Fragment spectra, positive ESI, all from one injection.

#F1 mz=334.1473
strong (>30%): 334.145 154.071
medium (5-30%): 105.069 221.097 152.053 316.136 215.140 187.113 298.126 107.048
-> Precursor loses H2O to 316.136, 2 H2O to 298.126. Ion formula probably C18H24NO3S+. Elutes at 3.5 min.
Ranked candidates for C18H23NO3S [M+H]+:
ciglitazone, CC1(COc2ccc(CC3SC(=O)N=C3O)cc2)CCCCC1 (34%)
something else (66%)

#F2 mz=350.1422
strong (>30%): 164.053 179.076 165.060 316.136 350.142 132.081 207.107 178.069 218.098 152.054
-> Precursor loses C5H8O4 to 218.098. Small ions: 132.081 C9H10N+. Ranked ion formulas (unconfirmed): C18H24NO4S+ (score 0.78, explains 100%). The first would be C18H23NO4S as [M+H]+. Elutes at 3.6 min.

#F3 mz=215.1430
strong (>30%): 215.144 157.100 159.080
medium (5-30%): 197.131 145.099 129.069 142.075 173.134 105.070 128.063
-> Precursor loses H2O to 197.131, C4H8 to 159.080. Main product ions: 197.131 C15H17+, 159.080 C11H11O+, 129.069 C10H9+, 105.070 C8H9+. The ion is C15H19O+. Elutes at 3.3 min.

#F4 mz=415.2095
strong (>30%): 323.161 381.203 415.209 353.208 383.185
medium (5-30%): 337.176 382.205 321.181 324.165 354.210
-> C22H32NaO6+; most likely C22H32O6 as [M+Na]+. No structure assigned. Elutes at 4.5 min.

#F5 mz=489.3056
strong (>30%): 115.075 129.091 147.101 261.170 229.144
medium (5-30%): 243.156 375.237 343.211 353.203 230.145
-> Fragment formulas: 261.170 C13H25O5+, 147.101 C7H15O3+, 129.091 C7H13O2+, 115.075 C6H11O2+. C25H45O9+; most likely C25H44O9 as [M+H]+. No structure assigned. Elutes at 4.4 min.

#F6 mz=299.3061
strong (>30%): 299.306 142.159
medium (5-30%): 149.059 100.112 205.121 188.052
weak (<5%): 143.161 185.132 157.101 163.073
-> Small ions: 142.159 C9H20N+, 100.112 C6H14N+. Ranked ion formulas (unconfirmed): C18H39N2O+ (score 0.11, explains 34%). Elutes at 3.3 min.

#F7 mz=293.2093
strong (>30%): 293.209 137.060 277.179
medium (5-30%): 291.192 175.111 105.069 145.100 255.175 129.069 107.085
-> Ion formula probably C18H29O3+. This ion alone may not settle the call. Elutes at 4.5 min.

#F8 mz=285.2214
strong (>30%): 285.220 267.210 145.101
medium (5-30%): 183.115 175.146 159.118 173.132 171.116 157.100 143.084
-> Precursor loses H2O to 267.210. A weak lead: FA 20:5, C20H30O2, [M+H-H2O]+. Elutes at 3.7 min.

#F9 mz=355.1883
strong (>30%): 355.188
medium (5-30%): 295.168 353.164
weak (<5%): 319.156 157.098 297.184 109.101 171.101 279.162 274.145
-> Precursor loses C2H4O2 to 295.168. Ion formula probably C20H28NaO4+. Elutes at 3.7 min.
Ranked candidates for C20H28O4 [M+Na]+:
CC1CCC2(CO)C(C(=O)O)=CCCC2C1(C)CCc1ccoc1 (14%)
something else (86%)

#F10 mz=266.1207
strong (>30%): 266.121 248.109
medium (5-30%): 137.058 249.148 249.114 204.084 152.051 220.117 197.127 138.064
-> Precursor loses H2O to 248.109. Ion formula probably C14H20NO2S+. A better scan would help confirm this. Elutes at 3.6 min.

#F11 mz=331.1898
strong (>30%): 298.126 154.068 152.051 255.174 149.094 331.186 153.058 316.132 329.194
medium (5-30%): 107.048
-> Fragment formulas: 255.174 C18H23O+, 107.048 C7H7O+. Ion formula probably C20H27O4+. Some main peaks are unassigned, so the spectrum may be mixed. Elutes at 4.0 min.

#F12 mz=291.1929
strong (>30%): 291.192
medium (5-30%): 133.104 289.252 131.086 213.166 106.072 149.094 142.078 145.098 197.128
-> Ion formula probably C16H28NaO3+. A better scan would help confirm this. Elutes at 4.9 min.

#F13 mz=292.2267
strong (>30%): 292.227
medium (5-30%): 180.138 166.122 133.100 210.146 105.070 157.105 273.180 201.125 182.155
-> C18H30NO2+; most likely C18H29NO2 as [M+H]+. No structure assigned. Elutes at 4.2 min.

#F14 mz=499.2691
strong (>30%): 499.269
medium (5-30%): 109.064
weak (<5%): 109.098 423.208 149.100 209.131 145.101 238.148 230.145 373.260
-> Ion formula probably C29H39O7+. Elutes at 3.9 min.

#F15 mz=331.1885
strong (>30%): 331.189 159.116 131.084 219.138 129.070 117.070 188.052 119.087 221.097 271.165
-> Ion formula probably C18H28NaO4+. A better scan would help confirm this. Elutes at 3.6 min.

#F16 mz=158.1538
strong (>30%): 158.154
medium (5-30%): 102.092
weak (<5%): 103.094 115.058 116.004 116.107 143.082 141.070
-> Precursor loses C4H8 to 102.092. C9H20NO+; most likely C9H19NO as [M+H]+. No structure assigned. A better scan would help confirm this. Elutes at 3.3 min.

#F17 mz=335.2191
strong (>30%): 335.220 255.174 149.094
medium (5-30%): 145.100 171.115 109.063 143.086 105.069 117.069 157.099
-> Small ions: 117.069 C9H9+, 105.069 C8H9+. Elutes at 4.0 min.

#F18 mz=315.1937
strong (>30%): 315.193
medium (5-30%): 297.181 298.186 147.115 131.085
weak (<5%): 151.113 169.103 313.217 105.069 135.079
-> Precursor loses H2O to 297.181. Ion formula probably C18H28NaO3+. A better scan would help confirm this. Elutes at 4.2 min.

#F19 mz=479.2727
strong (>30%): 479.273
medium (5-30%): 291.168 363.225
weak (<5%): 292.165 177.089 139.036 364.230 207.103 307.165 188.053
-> No confident match or formula. Elutes at 3.8 min.

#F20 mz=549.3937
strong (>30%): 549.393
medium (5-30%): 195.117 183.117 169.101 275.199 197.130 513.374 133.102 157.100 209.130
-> Precursor loses 2 H2O to 513.374. Ion formula probably C36H53O4+. Elutes at 4.2 min.

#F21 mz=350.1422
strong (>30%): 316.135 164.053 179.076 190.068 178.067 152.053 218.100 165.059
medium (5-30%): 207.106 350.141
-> Precursor loses C5H8O4 to 218.100. Ranked ion formulas (unconfirmed): C18H24NO4S+ (score 0.78, explains 93%). The first would be C18H23NO4S as [M+H]+. Elutes at 3.7 min.

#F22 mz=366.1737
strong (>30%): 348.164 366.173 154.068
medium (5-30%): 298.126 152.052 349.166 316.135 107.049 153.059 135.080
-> Precursor loses H2O to 348.164. Ion formula probably C19H28NO4S+. Elutes at 3.5 min.

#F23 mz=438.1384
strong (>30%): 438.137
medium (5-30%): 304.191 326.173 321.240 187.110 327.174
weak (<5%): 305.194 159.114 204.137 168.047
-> Not annotated. Elutes at 3.4 min.

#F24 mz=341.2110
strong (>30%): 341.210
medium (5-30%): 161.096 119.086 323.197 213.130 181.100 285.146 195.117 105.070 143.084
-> Precursor loses C4H8 to 285.146. The ion is C22H29O3+. Elutes at 3.4 min.

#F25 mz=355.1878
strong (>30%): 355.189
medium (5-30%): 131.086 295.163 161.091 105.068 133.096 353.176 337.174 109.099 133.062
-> Ion formula probably C20H28NaO4+. A better scan would help confirm this. Elutes at 3.7 min.

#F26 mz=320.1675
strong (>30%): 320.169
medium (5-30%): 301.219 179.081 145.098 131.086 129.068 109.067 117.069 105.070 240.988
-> Small ions: 131.086 C10H11+, 117.069 C9H9+, 105.070 C8H9+. Elutes at 3.5 min.

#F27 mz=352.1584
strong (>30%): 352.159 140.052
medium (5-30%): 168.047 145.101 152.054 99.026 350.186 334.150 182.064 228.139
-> Ion formula probably C18H26NO4S+. Elutes at 3.4 min.
Ranked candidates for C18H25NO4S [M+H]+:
Estradiol sulfamate, CC12CCC3c4ccc(OS(N)(=O)=O)cc4CCC3C1CCC2O (10%)
something else (90%)

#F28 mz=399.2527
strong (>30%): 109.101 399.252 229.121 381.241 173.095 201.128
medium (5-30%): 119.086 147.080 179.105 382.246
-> Precursor loses H2O to 381.241. C25H35O4+; most likely C25H34O4 as [M+H]+. No structure assigned. Likely class: Prenol lipids. Elutes at 4.3 min.
Ranked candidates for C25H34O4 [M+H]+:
Apo-12a(2)-fucoxanthinal, CC(C=O)=CC=CC=C(C)C=CC=C(C)C(=O)CC12OC1(C)CC(O)CC2(C)C (23%)
CC(C=O)=CC=CC=C(C)C=CC=C(C)C(O)=CC(=O)C1(C)CC(O)CC1(C)C (18%)
something else (59%)

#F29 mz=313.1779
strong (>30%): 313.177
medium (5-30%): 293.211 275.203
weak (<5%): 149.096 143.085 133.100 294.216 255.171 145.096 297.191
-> Ion formula probably C18H26NaO3+. Elutes at 4.4 min.

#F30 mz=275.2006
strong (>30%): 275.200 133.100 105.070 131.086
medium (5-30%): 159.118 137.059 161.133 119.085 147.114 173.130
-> Peaks explained: 159.118 C12H15+, 137.059 C8H9O2+, 131.086 C10H11+, 105.070 C8H9+. The ion is C18H27O2+. Elutes at 4.4 min.

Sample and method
Sample origin: Cyanobacteria
Acquired on: maXis
Project: Cyanobacteria Plate 32 33 34
Tags: cyanobacterial extracts
MassIVE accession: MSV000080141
